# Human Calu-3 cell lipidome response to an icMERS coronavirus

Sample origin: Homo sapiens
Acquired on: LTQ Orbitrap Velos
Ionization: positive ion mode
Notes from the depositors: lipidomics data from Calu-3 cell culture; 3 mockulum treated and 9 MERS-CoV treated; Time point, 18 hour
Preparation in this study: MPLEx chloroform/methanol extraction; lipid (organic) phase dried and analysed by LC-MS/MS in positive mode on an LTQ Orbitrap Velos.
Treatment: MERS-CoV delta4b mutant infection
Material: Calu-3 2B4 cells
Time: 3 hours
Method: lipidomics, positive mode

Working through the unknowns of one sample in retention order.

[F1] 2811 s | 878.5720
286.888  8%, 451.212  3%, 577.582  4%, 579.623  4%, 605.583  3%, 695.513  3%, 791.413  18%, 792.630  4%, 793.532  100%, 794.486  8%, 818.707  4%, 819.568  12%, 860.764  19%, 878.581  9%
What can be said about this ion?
Best ion formula, uncertain: C45H85NO13P+. Another ion of the same compound would help confirm this.

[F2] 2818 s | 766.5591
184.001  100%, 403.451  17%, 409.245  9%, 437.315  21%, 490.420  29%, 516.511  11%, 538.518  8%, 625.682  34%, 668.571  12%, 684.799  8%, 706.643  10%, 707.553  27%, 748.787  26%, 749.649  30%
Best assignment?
Best ion formula, uncertain: C40H81NO10P+. A better scan would help confirm this.

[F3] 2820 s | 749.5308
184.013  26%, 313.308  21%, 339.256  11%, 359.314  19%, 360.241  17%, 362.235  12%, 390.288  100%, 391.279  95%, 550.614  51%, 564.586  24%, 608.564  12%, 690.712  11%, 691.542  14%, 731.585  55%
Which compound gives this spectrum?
Best ion formula, uncertain: C40H78O10P+. A better scan would help confirm this.

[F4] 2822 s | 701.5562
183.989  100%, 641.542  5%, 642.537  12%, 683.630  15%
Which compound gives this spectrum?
C39H78N2O6P+; most likely C39H77N2O6P as [M+H]+. No structure assigned. A better scan would help confirm this. (p = 0.76)

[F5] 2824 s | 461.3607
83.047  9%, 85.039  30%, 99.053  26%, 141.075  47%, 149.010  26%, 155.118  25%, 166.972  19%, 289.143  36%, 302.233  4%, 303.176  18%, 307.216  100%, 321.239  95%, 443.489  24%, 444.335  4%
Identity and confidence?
Best ion formula, uncertain: C29H49O4+. A better scan would help confirm this. Much of the strong signal is not assigned to this ion.

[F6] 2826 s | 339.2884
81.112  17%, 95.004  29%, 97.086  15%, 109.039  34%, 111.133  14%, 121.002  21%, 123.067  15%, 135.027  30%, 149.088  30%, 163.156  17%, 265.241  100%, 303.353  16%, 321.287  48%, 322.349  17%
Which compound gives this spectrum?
Ion formula C21H39O3+; adduct and structure open. A better scan would help confirm this. Much of the strong signal is not assigned to this ion.

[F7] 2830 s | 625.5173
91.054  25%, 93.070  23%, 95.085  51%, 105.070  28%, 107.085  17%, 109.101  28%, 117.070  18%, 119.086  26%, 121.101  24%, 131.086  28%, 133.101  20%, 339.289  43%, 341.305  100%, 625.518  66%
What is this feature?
Best ion formula, uncertain: C41H69O4+.
Fragment ions: 625.518: C41H69O4+ precursor; 341.305: C21H41O3+; 339.289: C21H39O3+; 133.101: C10H13+; 131.086: C10H11+; 121.101: C9H13+; 119.086: C9H11+; 117.070: C9H9+; 109.101: C8H13+; 107.085: C8H11+; 105.070: C8H9+; 95.085: C7H11+; 93.070: C7H9+; 91.054: C7H7+

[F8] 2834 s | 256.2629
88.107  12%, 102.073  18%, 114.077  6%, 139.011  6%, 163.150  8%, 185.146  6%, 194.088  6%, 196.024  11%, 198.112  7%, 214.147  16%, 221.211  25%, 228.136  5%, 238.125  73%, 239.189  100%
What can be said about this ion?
Best ion formula, uncertain: C16H34NO+. Much of the strong signal is not assigned to this ion.
